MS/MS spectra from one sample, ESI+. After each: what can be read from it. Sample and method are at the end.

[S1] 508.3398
strong (>30%): 508.3358 [C25H51NO7P+ precursor]
medium (5-30%): 184.0716 [C9H12O4+•] 367.2774 491.2365
weak (<5%): 86.1002 106.0732 107.0756 119.0432 124.9987 [C2H6O4P+] 227.1742 230.2479 [C14H32NO+] 325.2816 336.2772 365.2677 [C22H37O4+] 366.2704 371.1885 435.2334 473.3625 490.3395 491.2093 491.2661 491.3286
Assignment: Likely the lipid LPC 17:1 (C25H50NO7P, [M+H]+). Eluted at 1.4 min.

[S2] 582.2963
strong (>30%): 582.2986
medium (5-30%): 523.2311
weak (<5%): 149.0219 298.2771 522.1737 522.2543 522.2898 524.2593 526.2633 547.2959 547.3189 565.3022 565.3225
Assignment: Ion formula probably C28H50KNO7P+. This ion alone may not settle the call. Eluted at 1.3 min.

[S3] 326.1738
strong (>30%): 201.1277 [C14H17O+] 309.2118 326.1762 [C20H24NO3+ precursor]
medium (5-30%): 59.0646 88.1166 95.0845 [C7H11+] 98.0274 135.1170 [C10H15+] 161.0928 165.0578 [C12H7N+•] 173.0926 173.1023 197.0783 221.1156 [C13H17O3+] 253.1456 277.1814 280.1318 [C18H18NO2+] 285.1696 291.1866 308.2739 309.2315 309.2512
Assignment: Ion formula probably C20H24NO3+. A better scan would help confirm this. Eluted at 1.0 min.

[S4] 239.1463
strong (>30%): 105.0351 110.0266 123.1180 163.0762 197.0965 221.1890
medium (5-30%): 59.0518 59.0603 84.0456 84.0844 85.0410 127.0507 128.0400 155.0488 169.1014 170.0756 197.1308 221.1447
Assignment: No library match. Formula: undetermined. By mass alone: 59.0603 C2H7N2+. Eluted at 1.3 min.

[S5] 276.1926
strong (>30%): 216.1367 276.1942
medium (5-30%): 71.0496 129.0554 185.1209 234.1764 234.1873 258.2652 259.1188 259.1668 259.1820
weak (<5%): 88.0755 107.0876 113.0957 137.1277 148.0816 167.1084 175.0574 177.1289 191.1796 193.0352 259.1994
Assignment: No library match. Ranked ion formulas (unconfirmed): C12H26N3O4+ 0.10. By mass alone: 129.0554 C6H9O3+, 88.0755 C4H10NO+, 71.0496 C4H7O+. Eluted at 1.2 min.

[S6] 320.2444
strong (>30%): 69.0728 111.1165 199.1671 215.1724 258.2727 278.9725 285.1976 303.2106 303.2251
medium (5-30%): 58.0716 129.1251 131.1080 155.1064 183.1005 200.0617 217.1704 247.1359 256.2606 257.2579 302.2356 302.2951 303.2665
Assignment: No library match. Formula: undetermined. By mass alone: 111.1165 C8H15+. Eluted at 1.0 min.

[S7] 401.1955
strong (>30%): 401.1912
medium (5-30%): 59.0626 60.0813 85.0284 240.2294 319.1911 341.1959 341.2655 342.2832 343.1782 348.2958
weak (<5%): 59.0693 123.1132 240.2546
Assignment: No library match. Formula: undetermined. By mass alone: 85.0284 C4H5O2+, 60.0813 C3H10N+. Commonly read as 85.0284 (the acylcarnitine marker), though other structures fit. Eluted at 1.9 min.

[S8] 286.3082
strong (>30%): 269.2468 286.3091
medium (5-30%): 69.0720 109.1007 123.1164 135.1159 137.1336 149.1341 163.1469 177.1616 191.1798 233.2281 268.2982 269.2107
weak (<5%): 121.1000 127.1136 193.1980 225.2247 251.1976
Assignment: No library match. Formula: undetermined. Eluted at 1.1 min.

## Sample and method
Organism: Mus musculus
Time: 24 weeks of age
Strain: C57BL/6
Material: dorsal root ganglia
Treatment: high-fat diet plus streptozotocin, diet reversed to control
Dataset: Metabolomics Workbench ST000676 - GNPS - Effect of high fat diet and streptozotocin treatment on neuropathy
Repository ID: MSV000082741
